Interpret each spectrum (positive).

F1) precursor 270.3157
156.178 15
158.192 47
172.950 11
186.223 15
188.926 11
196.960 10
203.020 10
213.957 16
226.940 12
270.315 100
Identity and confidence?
Tentative composition C18H40N+. RT = 371 s

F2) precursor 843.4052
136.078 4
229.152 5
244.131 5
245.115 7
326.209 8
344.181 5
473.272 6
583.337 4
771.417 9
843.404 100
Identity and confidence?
Tentative composition C41H56N8NaO10+. This ion alone may not settle the call. RT = 273 s

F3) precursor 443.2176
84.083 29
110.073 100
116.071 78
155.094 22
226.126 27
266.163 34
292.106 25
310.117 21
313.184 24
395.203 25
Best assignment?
Low-mass fragments fit 116.071 C5H10NO2+. No formula scored well. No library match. RT = 280 s

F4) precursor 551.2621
172.097 12 C8H14NO3+
185.072 23 C11H9N2O+
197.132 14 C15H17+
211.148 15 C16H19+
213.063 11 C7H9N4O4+
244.131 28
280.145 100 C17H18N3O+
281.149 22
308.138 40
309.143 11
What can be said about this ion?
C28H35N6O6+; most likely C28H34N6O6 as [M+H]+. No structure assigned. A better scan would help confirm this. RT = 313 s

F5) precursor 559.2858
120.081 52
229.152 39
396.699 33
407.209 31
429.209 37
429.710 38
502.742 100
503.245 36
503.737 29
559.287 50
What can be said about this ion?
No formula scored well. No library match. RT = 281 s

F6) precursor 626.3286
116.071 16 C5H10NO2+
183.149 91 C10H19N2O+
211.145 53 C11H19N2O2+
212.148 15
273.135 100
274.136 21
301.131 72
302.134 17
326.210 19
398.184 23 C20H24N5O4+
Which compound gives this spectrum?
C31H44N7O7+; most likely C31H43N7O7 as [M+H]+. No structure assigned. RT = 284 s

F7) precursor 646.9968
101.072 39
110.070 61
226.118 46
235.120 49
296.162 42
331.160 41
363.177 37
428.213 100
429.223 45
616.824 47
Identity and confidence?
Low-mass fragments fit 101.072 C4H9N2O+. No formula scored well. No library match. RT = 302 s

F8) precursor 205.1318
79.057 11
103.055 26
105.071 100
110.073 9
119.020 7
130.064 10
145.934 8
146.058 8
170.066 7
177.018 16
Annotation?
Formula candidates: C12H17N2O+, score 0.21. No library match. RT = 287 s

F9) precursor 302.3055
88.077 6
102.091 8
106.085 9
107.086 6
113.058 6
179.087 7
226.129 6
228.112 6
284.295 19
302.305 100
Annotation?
Tentative composition C18H40NO2+. RT = 356 s

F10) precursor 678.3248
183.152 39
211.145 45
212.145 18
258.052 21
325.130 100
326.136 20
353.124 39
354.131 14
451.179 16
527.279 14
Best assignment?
No formula scored well. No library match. RT = 300 s

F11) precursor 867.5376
169.135 9 C9H17N2O+
197.130 24 C10H17N2O2+
296.198 26
367.270 8
376.223 9
395.264 8
473.277 100
474.280 31
475.282 6
867.538 27 C45H71N8O9+ precursor
Identity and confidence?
C45H71N8O9+; most likely C45H70N8O9 as [M+H]+. No structure assigned. A better scan would help confirm this. RT = 266 s

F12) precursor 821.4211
183.150 30 C10H19N2O+
229.153 27
337.222 36
360.195 45
365.221 45
429.216 28
457.209 43
793.426 65 C40H57N8O9+ (CO lost)
794.431 39
821.422 100 C41H57N8O10+ precursor
Annotation?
C41H57N8O10+; most likely C41H56N8O10 as [M+H]+. No structure assigned. RT = 274 s

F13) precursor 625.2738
95.085 6 C7H11+
111.117 9 C8H15+
155.013 7
243.233 10 C15H31O2+
299.258 100 C18H35O3+
300.261 26
540.000 5
549.717 5
622.025 22
623.033 14
What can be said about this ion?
C24H51O14P2+; most likely C24H50O14P2 as [M+H]+. No structure assigned. RT = 351 s.
Candidates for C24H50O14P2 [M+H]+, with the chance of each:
  0.09 CCC(C)CCCCCCCCCCC(=O)OCC(O)COP(=O)(O)OCC(O)COP(=O)(O)OCC(O)CO (in silico)
  0.05 CC(C)CCCCCCCCCCCC(=O)OCC(O)COP(=O)(O)OCC(O)COP(=O)(O)OCC(O)CO (in silico)
  0.04 CCCCCCCCCCCCCCC(=O)OCC(O)COP(=O)(O)OCC(O)COP(=O)(O)OCC(O)CO (in silico)
  0.82 not listed

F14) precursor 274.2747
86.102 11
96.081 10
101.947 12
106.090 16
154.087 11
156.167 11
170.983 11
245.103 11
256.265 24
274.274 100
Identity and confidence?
Tentative composition C16H36NO2+. RT = 316 s

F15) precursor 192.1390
85.087 15
87.044 37
91.056 100 C7H7+
105.070 57 C8H9+ (C4H9NO lost)
106.071 16
107.050 16 C7H7O+ (C5H11N lost)
119.050 75 C8H7O+ (C4H11N lost)
120.052 17
134.058 14
150.903 13
What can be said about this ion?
C12H18NO+; most likely C12H17NO as [M+H]+. No structure assigned. RT = 314 s

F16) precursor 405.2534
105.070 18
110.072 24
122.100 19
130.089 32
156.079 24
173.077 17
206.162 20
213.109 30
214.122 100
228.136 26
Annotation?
Ion formula C24H34N2NaO2+; adduct and structure open. This ion alone may not settle the call. Much of the strong signal is not assigned to this ion. RT = 294 s

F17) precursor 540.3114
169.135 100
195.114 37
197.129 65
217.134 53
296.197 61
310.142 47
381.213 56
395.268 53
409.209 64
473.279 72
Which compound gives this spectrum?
No formula scored well. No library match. RT = 280 s

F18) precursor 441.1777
110.072 15 C5H8N3+
129.101 22 C6H13N2O+
167.064 15
195.056 22 C12H7N2O+
213.065 20 C12H9N2O2+
266.128 100 C16H16N3O+
267.133 20
277.181 19
280.141 25
438.229 21
Which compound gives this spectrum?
C22H25N4O6+; most likely C22H24N4O6 as [M+H]+. No structure assigned. A better scan would help confirm this. RT = 306 s

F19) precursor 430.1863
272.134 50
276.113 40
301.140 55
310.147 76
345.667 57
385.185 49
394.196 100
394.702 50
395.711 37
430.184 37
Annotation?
No formula scored well. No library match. RT = 276 s

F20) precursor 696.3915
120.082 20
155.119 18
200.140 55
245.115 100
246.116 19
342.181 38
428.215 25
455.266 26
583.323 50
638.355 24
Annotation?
No formula scored well. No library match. RT = 268 s

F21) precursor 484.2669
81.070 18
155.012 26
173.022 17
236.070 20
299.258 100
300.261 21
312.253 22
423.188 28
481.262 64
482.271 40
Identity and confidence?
Tentative composition C21H43NO9P+. A better scan would help confirm this. RT = 367 s

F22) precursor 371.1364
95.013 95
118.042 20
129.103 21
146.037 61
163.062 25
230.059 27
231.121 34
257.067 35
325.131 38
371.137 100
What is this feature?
Neutral losses: CH2O2 to 325.131. Formula candidates: C18H19N4O5+, score 0.16. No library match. RT = 289 s

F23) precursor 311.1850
95.020 11
107.047 14
153.052 25
154.061 17
191.108 29 C12H15O2+
192.110 14
209.117 100 C12H17O3+
210.117 29
237.114 15 C13H17O4+ (C4H10O lost)
293.176 11 C17H25O4+ (H2O lost)
Annotation?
Tentative composition C17H27O5+. RT = 336 s.
Candidates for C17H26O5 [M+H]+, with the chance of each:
  0.13 Portentol, CC1OC2(C(C)C(O)C1C)C(C)C1OC(=O)C2(C)C(=O)C1C
  0.06 COCCCOc1cc(CC(C(=O)O)C(C)C)ccc1OC
  0.81 not listed

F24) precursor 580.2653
87.043 18 C4H7O2+
100.988 14 C3HO4+
155.011 30 C3H8O5P+
217.086 15
285.243 100 C17H33O3+
285.288 16
286.244 21
349.147 15 C15H25O9+
356.693 15
577.314 14
Annotation?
C22H48NO12P2+; most likely C22H47NO12P2 as [M+H]+. No structure assigned. Class: Glycerophospholipids. A better scan would help confirm this. RT = 341 s.
Candidates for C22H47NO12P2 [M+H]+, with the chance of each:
  0.11 CCCCCCCCCCCCCC(=O)OCC(O)COP(=O)(O)OCC(O)COP(=O)(O)OCCN (in silico)
  0.06 CCCCCCCCCCCCCC(=O)OC(CO)COP(=O)(O)OCC(O)COP(=O)(O)OCCN (in silico)
  0.83 not listed

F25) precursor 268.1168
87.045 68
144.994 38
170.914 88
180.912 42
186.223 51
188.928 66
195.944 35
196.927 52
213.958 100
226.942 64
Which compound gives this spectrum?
Low-mass fragments fit 87.045 C4H7O2+. No formula scored well. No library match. RT = 369 s

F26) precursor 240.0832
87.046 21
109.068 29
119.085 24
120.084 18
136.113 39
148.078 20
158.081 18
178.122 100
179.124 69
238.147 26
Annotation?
Low-mass fragments fit 136.113 C9H14N+. No formula scored well. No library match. RT = 303 s

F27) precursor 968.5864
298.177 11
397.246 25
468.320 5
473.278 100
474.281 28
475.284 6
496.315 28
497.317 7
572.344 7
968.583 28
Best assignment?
Tentatively CC(C)CC(NC(=O)C(Cc1ccccc1)NC(=O)C1CCCN1C(=O)C1CCCN1C(=O)C(NC(=O)C(NC(=O)C(NC(=O)C1CCCN1C(=O)C(N)C(C)O)C(C)C)C(C)C)C(C)C)C(=O)O or a related isomer (C49H77N9O11, [M+H]+). RT = 264 s.
Candidates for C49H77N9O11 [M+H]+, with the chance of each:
  0.38 CC(C)CC(NC(=O)C(Cc1ccccc1)NC(=O)C1CCCN1C(=O)C1CCCN1C(=O)C(NC(=O)C(NC(=O)C(NC(=O)C1CCCN1C(=O)C(N)C(C)O)C(C)C)C(C)C)C(C)C)C(=O)O
  0.62 not listed

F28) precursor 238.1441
107.071 8 C4H11O3+
110.072 7
119.087 12 C9H11+
121.089 10
136.112 36 C9H14N+
137.096 7 C9H13O+
148.077 29 C9H10NO+ (C4H10O2 lost)
178.122 100 C11H16NO+ (C2H4O2 lost)
179.127 16
238.141 10 C13H20NO3+ precursor
Best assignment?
C13H20NO3+; most likely C13H19NO3 as [M+H]+. No structure assigned. RT = 304 s

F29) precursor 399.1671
129.106 9
167.060 14 C11H7N2+
185.072 25 C11H9N2O+
186.072 11
192.138 9 C12H18NO+
195.055 13 C12H7N2O+
213.065 13 C12H9N2O2+
248.120 20 C16H14N3+
266.130 100 C16H16N3O+
267.133 24
Annotation?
C20H23N4O5+; most likely C20H22N4O5 as [M+H]+. No structure assigned. A better scan would help confirm this. RT = 300 s.
Candidates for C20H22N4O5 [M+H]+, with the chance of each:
  0.18 CC(C)C(NC(=O)c1cc2c(cn1)[nH]c1ccccc12)C(=O)NC(CO)C(=O)O (in silico)
  0.82 not listed

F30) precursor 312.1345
140.046 7 C5H6N3O2+
167.061 45 C11H7N2+
168.061 11
185.071 100 C11H9N2O+
186.074 9
195.057 10 C12H7N2O+
213.066 17 C12H9N2O2+ (C5H9NO lost)
248.122 19
266.130 57 C16H16N3O+ (CH2O2 lost)
267.130 8
Annotation?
[M+H]+ of C17H17N3O3; best candidate, uncertain: CC(C)C(NC(=O)c1cc2c(cn1)[nH]c1ccccc12)C(=O)O. RT = 341 s.
Candidates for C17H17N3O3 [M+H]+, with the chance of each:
  0.54 CC(C)C(NC(=O)c1cc2c(cn1)[nH]c1ccccc12)C(=O)O
  0.05 CC(C)C(NC(=O)c1nccc2c1[nH]c1ccccc12)C(=O)O (in silico)
  0.41 not listed

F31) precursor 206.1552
77.039 9 C6H5+
79.053 3
103.055 15 C8H7+
104.058 4
105.070 100 C8H9+
106.074 13
132.044 3
What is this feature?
Ion formula C13H20NO+; adduct and structure open. A better scan would help confirm this. RT = 322 s

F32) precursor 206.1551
68.997 4
77.042 5
79.059 5
93.035 4 C6H5O+
103.055 28 C8H7+
104.060 4
105.071 100 C8H9+
106.076 20
110.980 5
120.084 5
What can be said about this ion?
Ion formula C13H20NO+; adduct and structure open. A better scan would help confirm this. RT = 352 s

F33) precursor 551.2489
251.138 35
305.088 30
323.099 30
420.154 44
438.166 69
439.166 21
505.242 22 C26H34N4NaO5+ (CH2O2 lost)
533.238 65 C27H34N4NaO6+ (H2O lost)
534.241 22
551.248 100 C27H36N4NaO7+ precursor
What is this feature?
C27H36N4NaO7+; most likely C27H36N4O7 as [M+Na]+. No structure assigned. A better scan would help confirm this. RT = 269 s

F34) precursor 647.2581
176.992 36 C3H7NaO5P+
195.008 26
256.957 30
269.040 25
299.259 100 C18H35O3+
300.262 28
330.992 34
349.007 59
493.250 28
647.256 62 C24H50NaO14P2+ precursor
Which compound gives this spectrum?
C24H50NaO14P2+; most likely C24H50O14P2 as [M+Na]+. No structure assigned. A better scan would help confirm this. RT = 361 s

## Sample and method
Source given for the study: environmental samples
Instrument: maXis
Study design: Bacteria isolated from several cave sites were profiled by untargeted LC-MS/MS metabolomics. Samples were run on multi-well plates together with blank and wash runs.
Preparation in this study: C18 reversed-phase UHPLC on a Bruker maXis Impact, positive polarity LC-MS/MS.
Material: bacterial isolate
Setting: cave
Dataset: Cave Bacteria Metabolic Profiling
Repository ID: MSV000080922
